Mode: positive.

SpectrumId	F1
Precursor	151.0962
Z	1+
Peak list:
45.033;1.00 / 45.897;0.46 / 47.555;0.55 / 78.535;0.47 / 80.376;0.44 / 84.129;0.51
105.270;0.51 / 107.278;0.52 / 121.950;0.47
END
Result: Composition C6H15O4+; not identified further. A better scan would help confirm this. Some main peaks are unassigned, so the spectrum may be mixed. The spectrum may be mixed. Eluted at 1090 s. Collision energy 50.

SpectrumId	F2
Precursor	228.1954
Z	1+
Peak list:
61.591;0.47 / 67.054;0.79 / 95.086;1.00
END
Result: Composition C13H26NO2+; not identified further. Estimated probability 1.00. Eluted at 1091 s. Collision energy 50.
Fragment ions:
- 67.054 C5H7+
- 95.086 C7H11+

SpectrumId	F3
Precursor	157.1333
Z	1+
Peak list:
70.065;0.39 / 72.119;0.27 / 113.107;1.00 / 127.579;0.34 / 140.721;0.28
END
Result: C8H17N2O+; most likely C8H16N2O as [M+H]+. No structure assigned. Estimated probability 0.88. Eluted at 1091 s. Collision energy 50.
Fragment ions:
- 70.065 C4H8N+ loss of C4H9NO
- 113.107 C6H13N2+ loss of C2H4O

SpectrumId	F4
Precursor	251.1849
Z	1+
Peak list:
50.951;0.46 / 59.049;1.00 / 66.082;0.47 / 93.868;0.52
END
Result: Best ion formula, uncertain: C12H27O5+. A better scan would help confirm this. Some main peaks are unassigned, so the spectrum may be mixed. Eluted at 1091 s. Collision energy 50.

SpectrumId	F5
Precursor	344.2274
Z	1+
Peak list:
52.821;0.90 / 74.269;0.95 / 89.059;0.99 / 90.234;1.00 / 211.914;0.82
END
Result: Best ion formula, uncertain: C14H34NO8+. A better scan would help confirm this. Some main peaks are unassigned, so the spectrum may be mixed. Eluted at 1091 s. Collision energy 50.

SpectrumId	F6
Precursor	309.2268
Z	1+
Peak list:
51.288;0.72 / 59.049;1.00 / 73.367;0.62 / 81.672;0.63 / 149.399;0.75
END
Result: Best ion formula, uncertain: C15H33O6+. A better scan would help confirm this. Some main peaks are unassigned, so the spectrum may be mixed. Eluted at 1091 s. Collision energy 50.

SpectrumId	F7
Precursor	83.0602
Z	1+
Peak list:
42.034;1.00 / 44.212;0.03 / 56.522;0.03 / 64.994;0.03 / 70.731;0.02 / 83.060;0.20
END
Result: Composition C4H7N2+; not identified further. A better scan would help confirm this. Estimated probability 0.97. Eluted at 1092 s. Collision energy 50.
Fragment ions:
- 42.034 C2H4N+ loss of C2H3N
- 83.060 precursor

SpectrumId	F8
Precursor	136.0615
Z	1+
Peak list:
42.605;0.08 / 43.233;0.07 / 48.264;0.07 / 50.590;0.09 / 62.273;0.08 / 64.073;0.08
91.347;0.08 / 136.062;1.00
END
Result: Composition C5H6N5+; not identified further. A better scan would help confirm this. Eluted at 1092 s. Collision energy 50.

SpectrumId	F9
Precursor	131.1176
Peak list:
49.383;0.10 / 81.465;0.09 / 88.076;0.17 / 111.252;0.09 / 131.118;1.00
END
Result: Composition C6H15N2O+; not identified further. A better scan would help confirm this. Eluted at 1092 s. Collision energy 50.

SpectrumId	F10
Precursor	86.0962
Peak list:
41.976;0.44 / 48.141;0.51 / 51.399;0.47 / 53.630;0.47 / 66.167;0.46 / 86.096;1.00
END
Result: Composition C5H12N+; not identified further. A better scan would help confirm this. Some main peaks are unassigned, so the spectrum may be mixed. Eluted at 1092 s. Collision energy 50.

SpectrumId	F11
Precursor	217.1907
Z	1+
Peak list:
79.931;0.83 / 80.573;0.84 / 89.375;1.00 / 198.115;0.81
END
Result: Composition C11H25N2O2+; not identified further. Another ion of the same compound would help confirm this. Some main peaks are unassigned, so the spectrum may be mixed. Eluted at 1092 s. Collision energy 50.

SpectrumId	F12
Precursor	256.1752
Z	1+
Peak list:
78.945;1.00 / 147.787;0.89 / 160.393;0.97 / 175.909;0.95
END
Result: Best ion formula, uncertain: C10H26NO6+. Another ion of the same compound would help confirm this. Some main peaks are unassigned, so the spectrum may be mixed. Eluted at 1093 s. Collision energy 50.

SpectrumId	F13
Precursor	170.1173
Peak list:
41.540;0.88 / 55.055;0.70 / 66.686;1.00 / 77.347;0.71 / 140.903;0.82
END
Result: Composition C9H16NO2+; not identified further. A better scan would help confirm this. Some main peaks are unassigned, so the spectrum may be mixed. Eluted at 1093 s. Collision energy 50.

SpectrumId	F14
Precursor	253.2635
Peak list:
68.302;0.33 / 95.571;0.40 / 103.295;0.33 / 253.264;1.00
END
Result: Best ion formula, uncertain: C16H33N2+. A better scan would help confirm this. Some main peaks are unassigned, so the spectrum may be mixed. Eluted at 1093 s. Collision energy 50.

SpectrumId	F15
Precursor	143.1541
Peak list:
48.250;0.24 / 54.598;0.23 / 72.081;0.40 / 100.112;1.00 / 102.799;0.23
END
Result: Composition C8H19N2+; not identified further. Estimated probability 1.00. Eluted at 1093 s. Collision energy 50.
Fragment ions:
- 72.081 C4H10N+ loss of C4H9N
- 100.112 C6H14N+ loss of C2H5N

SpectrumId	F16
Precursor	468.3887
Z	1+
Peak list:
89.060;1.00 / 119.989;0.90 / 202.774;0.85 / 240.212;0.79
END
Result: Best ion formula, uncertain: C24H54NO7+. A better scan would help confirm this. Some main peaks are unassigned, so the spectrum may be mixed. Eluted at 1093 s. Collision energy 50.

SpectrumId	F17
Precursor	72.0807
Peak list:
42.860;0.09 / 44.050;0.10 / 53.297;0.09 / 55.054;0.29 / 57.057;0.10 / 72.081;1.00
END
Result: C4H10N+; most likely C4H9N as [M+H]+. No structure assigned. Estimated probability 0.91. Eluted at 1094 s. Collision energy 50.
Chance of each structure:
- Pyrrolidine, C1CCNC1 as [M+H]+ 12%
- 1-amino-2-methylpropan-2-ol, CC(C)(O)CN as [M+H-H2O]+ 5%
- other 83%
Fragment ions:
- 44.050 C2H6N+ loss of C2H4
- 55.054 C4H7+ loss of NH3
- 72.081 precursor

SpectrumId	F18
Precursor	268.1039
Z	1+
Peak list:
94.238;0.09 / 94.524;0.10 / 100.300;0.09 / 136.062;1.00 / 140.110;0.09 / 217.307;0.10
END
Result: Composition C10H14N5O4+; not identified further. A better scan would help confirm this. Estimated probability 0.94. Eluted at 1094 s. Collision energy 50.
Chance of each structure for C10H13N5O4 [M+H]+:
- 2-(hydroxymethyl)-5-(2-imino-1H-purin-9-yl)oxolane-3,4-diol, N=c1nc2c(c[nH]1)ncn2C1OC(CO)C(O)C1O 13%
- 2-(6-aminopurin-9-yl)oxane-3,4,5-triol, Nc1ncnc2c1ncn2C1OCC(O)C(O)C1O 4%
- Adenosine, Nc1ncnc2c1ncn2C1OC(CO)C(O)C1O 4%
- other 79%
Fragment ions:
- 136.062 C5H6N5+

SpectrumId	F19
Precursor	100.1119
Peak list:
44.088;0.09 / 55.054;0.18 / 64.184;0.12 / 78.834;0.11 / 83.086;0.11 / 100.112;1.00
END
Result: Composition C6H14N+; not identified further. Eluted at 1094 s. Collision energy 50.

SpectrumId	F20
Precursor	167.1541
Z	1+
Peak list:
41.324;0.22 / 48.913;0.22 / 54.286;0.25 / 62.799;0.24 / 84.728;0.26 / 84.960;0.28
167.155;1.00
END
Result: Best ion formula, uncertain: C10H19N2+. A better scan would help confirm this. Some main peaks are unassigned, so the spectrum may be mixed. Eluted at 1094 s. Collision energy 50.

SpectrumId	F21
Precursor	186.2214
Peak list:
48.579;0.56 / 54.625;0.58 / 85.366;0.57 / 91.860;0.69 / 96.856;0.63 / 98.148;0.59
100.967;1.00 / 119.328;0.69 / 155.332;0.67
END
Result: Best ion formula, uncertain: C12H28N+. Some main peaks are unassigned, so the spectrum may be mixed. The spectrum may be mixed. Eluted at 1094 s. Collision energy 50.

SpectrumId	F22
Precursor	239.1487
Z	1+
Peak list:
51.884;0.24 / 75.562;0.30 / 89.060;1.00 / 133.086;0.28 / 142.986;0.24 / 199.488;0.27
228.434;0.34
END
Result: Composition C10H23O6+; not identified further. Some main peaks are unassigned, so the spectrum may be mixed. Eluted at 1095 s. Collision energy 50.

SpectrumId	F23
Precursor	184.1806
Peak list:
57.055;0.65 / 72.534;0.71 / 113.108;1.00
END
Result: Composition C10H22N3+; not identified further. Some main peaks are unassigned, so the spectrum may be mixed. Eluted at 1095 s. Collision energy 50.

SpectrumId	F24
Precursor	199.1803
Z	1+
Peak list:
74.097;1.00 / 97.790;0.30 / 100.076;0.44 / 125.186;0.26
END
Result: C11H23N2O+; most likely C11H22N2O as [M+H]+. No structure assigned. Likely class: Organic carbonic acids and derivatives. Estimated probability 0.89. Eluted at 1095 s. Collision energy 50.
Chance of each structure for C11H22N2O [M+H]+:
- 3-cyclohexyl-1,1-diethylurea, CCN(CC)C(=O)NC1CCCCC1 22%
- other 78%
Fragment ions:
- 74.097 C4H12N+
- 100.076 C5H10NO+ loss of C6H13N

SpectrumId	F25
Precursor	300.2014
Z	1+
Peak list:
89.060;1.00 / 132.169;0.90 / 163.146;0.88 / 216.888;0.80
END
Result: Composition C12H30NO7+; not identified further. A better scan would help confirm this. Some main peaks are unassigned, so the spectrum may be mixed. Eluted at 1095 s. Collision energy 50.

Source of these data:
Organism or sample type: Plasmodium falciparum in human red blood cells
Instrument: Thermo Orbitrap Exploris 240
Strain: PfD7-GFP
Health: infected
Material: red blood cells
Time: 12 h
Treatment: vehicle (DMSO)
This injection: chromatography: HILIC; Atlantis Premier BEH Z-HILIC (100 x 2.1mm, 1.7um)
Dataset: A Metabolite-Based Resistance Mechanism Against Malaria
